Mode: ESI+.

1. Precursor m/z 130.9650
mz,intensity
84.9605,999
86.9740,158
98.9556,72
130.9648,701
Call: Reads as inorganic or metal-containing ion. This scan alone may not settle the call. Eluted at 18.0 min.

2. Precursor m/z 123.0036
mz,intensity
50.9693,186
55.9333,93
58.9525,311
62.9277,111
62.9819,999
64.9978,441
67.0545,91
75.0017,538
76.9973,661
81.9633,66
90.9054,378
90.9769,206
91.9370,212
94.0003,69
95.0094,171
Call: Reads as inorganic or metal-containing ion. This scan alone may not settle the call. Eluted at 18.0 min.

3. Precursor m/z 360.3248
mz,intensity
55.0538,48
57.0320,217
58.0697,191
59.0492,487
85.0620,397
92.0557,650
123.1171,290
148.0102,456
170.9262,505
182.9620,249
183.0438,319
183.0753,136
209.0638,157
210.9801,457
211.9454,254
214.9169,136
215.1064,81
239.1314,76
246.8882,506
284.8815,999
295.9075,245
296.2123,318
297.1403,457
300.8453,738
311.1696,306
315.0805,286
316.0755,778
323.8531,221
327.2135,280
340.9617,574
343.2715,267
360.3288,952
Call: Not annotated. Eluted at 18.0 min.

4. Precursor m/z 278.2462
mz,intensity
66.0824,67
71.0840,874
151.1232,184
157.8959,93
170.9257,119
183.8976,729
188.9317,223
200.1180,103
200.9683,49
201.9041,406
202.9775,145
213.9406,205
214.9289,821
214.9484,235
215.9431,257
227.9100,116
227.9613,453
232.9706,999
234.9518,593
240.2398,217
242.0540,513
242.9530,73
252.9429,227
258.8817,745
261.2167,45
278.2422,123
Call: Best ion formula, uncertain: C16H33NNaO+. This ion alone may not settle the call. Some main peaks are unassigned, so the spectrum may be mixed. Eluted at 18.0 min.

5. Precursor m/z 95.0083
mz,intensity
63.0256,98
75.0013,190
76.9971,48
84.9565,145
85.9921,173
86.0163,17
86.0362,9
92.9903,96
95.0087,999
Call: Mass differences fit H2O to 76.9971, HF to 75.0013. Eluted at 18.1 min.

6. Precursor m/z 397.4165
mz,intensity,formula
57.0680,24,
71.0852,28,C5H11+
86.0948,48,
113.1349,23,
131.0849,21,
156.1382,30,C9H18NO+
158.1889,184,C10H24N+
161.1295,11,
186.2215,186,C12H28N+
214.2529,40,C14H32N+ (loss of C11H21NO)
247.0417,20,
284.0958,9,
285.1487,52,
297.0047,29,
301.9185,31,
309.1444,23,
317.1784,51,
333.1595,39,
334.1578,25,
352.2520,24,
363.2748,13,
365.1520,18,
389.1143,8,
397.4168,999,C25H53N2O+ precursor
Call: Ion C25H53N2O+, likely [M+H]+ of C25H52N2O; structure open. Likely class: Organic carbonic acids and derivatives. This scan alone may not settle the call. Eluted at 18.1 min.
Possible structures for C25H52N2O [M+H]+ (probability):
- 0.30 1-decyl-3-tetradecylurea, CCCCCCCCCCCCCCNC(=O)NCCCCCCCCCC
- 0.24 1,3-didodecylurea, CCCCCCCCCCCCNC(=O)NCCCCCCCCCCCC
- 0.46 none of these

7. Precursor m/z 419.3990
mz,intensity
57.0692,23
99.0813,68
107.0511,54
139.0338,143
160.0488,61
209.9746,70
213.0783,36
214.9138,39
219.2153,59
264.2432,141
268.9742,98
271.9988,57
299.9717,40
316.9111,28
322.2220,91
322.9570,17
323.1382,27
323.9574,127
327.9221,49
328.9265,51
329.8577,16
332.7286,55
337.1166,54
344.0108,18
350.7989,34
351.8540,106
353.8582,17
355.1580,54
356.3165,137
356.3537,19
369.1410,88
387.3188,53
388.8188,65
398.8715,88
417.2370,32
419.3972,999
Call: No annotation. Eluted at 18.1 min.

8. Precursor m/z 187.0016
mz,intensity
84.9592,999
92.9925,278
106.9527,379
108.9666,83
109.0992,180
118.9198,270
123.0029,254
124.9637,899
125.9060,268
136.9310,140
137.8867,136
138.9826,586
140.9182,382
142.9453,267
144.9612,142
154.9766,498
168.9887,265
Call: Reads as inorganic or metal-containing ion. This scan alone may not settle the call. Eluted at 18.1 min.

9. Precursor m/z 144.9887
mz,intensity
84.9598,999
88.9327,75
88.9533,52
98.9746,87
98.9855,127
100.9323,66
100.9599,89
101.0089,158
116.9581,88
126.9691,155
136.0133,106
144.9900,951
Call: Reads as inorganic or metal-containing ion. Eluted at 18.2 min.

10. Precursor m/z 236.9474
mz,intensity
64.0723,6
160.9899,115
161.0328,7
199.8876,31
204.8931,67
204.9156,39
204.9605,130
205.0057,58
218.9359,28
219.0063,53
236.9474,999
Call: Best ion formula, uncertain: C6H3Cl2N2O4+. This scan alone may not settle the call. Eluted at 18.2 min.

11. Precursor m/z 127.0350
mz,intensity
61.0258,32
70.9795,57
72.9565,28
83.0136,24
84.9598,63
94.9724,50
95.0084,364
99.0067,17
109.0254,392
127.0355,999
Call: Mass differences fit H2O to 109.0254, CH4O to 95.0084. Eluted at 18.2 min.

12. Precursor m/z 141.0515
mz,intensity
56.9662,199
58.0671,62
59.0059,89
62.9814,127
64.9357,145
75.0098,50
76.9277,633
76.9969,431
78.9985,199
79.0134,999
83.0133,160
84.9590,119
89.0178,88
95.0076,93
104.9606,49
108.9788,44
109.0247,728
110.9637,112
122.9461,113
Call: Mass differences fit CH4O to 109.0247. Eluted at 18.3 min.

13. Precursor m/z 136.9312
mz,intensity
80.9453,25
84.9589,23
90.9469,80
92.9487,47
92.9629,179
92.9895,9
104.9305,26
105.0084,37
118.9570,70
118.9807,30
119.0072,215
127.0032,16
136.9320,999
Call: Reads as inorganic or metal-containing ion. Eluted at 18.3 min.

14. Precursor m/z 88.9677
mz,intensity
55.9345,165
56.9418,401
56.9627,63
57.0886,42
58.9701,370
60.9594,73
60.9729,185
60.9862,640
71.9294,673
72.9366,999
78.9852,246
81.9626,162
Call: Reads as inorganic or metal-containing ion. Eluted at 18.3 min.

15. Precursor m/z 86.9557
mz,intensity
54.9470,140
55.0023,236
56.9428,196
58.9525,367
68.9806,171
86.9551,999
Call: Reads as inorganic or metal-containing ion. This scan alone may not settle the call. Eluted at 18.4 min.

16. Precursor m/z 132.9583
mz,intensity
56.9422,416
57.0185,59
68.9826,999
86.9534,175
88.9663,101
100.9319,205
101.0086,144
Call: Reads as inorganic or metal-containing ion. Eluted at 18.4 min.

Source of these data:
Organism: Mus musculus
Acquired on: 6545 Q-TOF LC/MS
Study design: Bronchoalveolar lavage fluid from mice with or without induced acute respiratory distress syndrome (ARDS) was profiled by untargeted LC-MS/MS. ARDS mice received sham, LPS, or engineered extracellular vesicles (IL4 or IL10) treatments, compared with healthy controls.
Health: ARDS
Treatment: ARDS, engineered EVs (IL4)
Extract: chloroform-methanol-water (1:3:1)
Latitude and longitude as deposited: 40.00 N, 83.02 W
Material: bronchoalveolar lavage fluid
Title: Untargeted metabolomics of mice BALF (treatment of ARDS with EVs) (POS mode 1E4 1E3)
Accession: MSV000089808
